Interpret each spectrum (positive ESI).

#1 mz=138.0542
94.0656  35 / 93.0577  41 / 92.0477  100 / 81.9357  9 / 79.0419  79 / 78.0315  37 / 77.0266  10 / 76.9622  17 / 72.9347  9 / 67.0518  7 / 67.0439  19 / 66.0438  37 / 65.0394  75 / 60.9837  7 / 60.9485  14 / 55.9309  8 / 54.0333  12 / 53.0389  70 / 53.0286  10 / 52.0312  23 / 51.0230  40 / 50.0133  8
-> The ion is C7H8NO2+. Class: Pyridines and derivatives. Estimated probability 1.00. Observed at 168 s.
Peak assignments: 51.0230 C4H3+ loss of C3H5NO2 | 53.0389 C4H5+ loss of C3H3NO2 | 54.0333 C3H4N+ loss of C4H4O2 | 65.0394 C5H5+ loss of C2H3NO2 | 94.0656 C6H8N+ loss of CO2

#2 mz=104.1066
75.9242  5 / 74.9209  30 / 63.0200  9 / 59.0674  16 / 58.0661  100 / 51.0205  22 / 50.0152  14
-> Likely Choline, C[N+](C)(C)CCO (C5H14NO, [M]+). Class: Organonitrogen compounds. A better scan would help confirm this. Estimated probability 0.80. Observed at 162 s.
Candidates for C5H14NO [M]+, with the chance of each: 0.80 Choline, C[N+](C)(C)CCO | 0.20 not listed
Peak assignments: 58.0661 C3H8N+ dimethyliminium

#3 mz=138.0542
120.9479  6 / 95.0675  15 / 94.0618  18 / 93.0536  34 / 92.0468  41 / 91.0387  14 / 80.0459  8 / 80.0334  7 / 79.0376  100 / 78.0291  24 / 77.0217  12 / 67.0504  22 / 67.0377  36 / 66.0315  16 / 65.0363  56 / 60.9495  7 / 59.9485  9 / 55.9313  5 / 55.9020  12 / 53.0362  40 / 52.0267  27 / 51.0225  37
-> The ion is C7H8NO2+. A better scan would help confirm this. Much of the strong signal is not assigned to this ion. Observed at 160 s.

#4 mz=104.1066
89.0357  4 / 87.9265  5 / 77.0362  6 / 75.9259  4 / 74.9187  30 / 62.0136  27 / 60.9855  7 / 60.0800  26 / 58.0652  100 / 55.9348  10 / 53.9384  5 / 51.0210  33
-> The ion is C5H14NO+. A better scan would help confirm this. Estimated probability 0.98. Observed at 159 s.
Peak assignments: 58.0652 C3H8N+ loss of C2H6O | 60.0800 C3H10N+ loss of C2H4O

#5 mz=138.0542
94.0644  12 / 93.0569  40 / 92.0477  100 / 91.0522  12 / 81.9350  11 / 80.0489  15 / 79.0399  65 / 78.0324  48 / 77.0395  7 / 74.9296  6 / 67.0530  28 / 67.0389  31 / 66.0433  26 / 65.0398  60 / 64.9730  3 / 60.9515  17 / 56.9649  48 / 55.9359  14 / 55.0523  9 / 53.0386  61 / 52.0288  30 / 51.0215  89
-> The ion is C7H8NO2+. A better scan would help confirm this. Observed at 166 s.

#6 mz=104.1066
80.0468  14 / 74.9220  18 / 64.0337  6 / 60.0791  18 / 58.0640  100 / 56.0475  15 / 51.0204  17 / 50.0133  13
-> The ion is C5H14NO+. Class: Organonitrogen compounds. A better scan would help confirm this. Estimated probability 0.98. Observed at 178 s.
Peak assignments: 58.0640 C3H8N+ loss of C2H6O

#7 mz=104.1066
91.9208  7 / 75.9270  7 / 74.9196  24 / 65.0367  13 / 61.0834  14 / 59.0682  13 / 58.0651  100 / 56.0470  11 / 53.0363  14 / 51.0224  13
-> The ion is C5H14NO+. A better scan would help confirm this. Observed at 172 s.

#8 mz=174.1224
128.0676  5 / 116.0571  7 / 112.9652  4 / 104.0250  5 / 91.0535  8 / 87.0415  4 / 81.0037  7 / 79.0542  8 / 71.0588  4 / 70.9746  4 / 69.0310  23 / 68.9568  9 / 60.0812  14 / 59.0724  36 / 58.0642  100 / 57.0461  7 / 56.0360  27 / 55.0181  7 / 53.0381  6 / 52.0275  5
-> Ion formula probably C7H16N3O2+. A better scan would help confirm this. Estimated probability 0.74. Observed at 157 s.
Peak assignments: 53.0381 C4H5+ loss of C3H11N3O2 | 55.0181 C3H3O+ loss of C4H13N3O | 57.0461 C2H5N2+ loss of C5H11NO2 | 58.0642 C3H8N+ loss of C4H8N2O2 | 60.0812 C3H10N+ loss of C4H6N2O2 | 79.0542 C6H7+ loss of CH9N3O2

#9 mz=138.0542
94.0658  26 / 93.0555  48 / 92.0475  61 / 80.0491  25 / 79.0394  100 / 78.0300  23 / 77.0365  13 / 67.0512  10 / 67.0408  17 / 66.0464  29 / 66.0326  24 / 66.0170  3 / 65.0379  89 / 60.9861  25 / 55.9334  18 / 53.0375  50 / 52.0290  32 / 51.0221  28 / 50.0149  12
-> The ion is C7H8NO2+. A better scan would help confirm this. Observed at 159 s.

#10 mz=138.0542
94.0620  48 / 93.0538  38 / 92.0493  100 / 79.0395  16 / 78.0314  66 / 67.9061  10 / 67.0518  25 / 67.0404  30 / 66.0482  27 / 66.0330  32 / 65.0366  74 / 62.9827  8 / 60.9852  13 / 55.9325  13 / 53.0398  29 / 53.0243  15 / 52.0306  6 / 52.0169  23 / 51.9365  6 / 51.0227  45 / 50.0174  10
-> The ion is C7H8NO2+. A better scan would help confirm this. Observed at 178 s.

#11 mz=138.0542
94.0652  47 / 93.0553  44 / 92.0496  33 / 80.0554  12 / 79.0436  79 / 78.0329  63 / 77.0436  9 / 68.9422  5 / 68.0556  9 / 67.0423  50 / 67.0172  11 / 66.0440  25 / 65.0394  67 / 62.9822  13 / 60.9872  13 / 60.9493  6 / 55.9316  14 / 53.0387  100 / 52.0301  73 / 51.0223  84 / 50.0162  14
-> The ion is C7H8NO2+. Class: Pyridines and derivatives. A better scan would help confirm this. Estimated probability 0.98. Observed at 164 s.
Peak assignments: 51.0223 C4H3+ loss of C3H5NO2 | 53.0387 C4H5+ loss of C3H3NO2 | 65.0394 C5H5+ loss of C2H3NO2 | 67.0172 C4H3O+ loss of C3H5NO | 78.0329 C5H4N+ loss of C2H4O2 | 92.0496 C6H6N+ loss of CH2O2 | 94.0652 C6H8N+ loss of CO2

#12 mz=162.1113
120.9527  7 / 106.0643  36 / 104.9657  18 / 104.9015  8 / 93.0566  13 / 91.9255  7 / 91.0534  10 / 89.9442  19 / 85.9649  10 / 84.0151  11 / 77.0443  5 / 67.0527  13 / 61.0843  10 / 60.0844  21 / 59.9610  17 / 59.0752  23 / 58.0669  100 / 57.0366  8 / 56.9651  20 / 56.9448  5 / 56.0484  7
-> Ion formula probably C7H16NO3+. Much of the strong signal is not assigned to this ion. Observed at 154 s.

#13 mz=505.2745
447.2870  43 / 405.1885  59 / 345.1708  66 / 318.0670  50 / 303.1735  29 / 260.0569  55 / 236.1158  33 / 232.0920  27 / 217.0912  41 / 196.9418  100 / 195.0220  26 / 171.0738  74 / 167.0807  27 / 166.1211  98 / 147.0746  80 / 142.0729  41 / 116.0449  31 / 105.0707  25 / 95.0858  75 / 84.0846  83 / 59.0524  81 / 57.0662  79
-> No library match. Formula: undetermined. Low-mass fragments fit 105.0707 C8H9+, 95.0858 C7H11+. Observed at 177 s.

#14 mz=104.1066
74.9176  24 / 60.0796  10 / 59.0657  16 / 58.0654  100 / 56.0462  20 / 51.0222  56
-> The ion is C5H14NO+. Observed at 153 s.

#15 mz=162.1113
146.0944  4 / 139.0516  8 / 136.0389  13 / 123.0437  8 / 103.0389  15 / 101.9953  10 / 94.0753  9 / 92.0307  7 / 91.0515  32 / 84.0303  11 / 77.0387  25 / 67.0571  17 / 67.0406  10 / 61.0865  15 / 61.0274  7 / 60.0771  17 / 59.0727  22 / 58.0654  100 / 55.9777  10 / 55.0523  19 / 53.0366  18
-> Ion formula probably C7H16NO3+. Estimated probability 0.89. Observed at 173 s.
Peak assignments: 58.0654 C3H8N+ loss of C4H8O3 | 61.0274 C2H5O2+ loss of C5H11NO | 77.0387 C6H5+ loss of CH11NO3 | 103.0389 C4H7O3+ loss of C3H9N

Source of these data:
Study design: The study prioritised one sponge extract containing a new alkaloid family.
Run type: standard
Method: UPLC-QTOF MS/MS, Agilent 6545
Study: Marine Specimens Lab
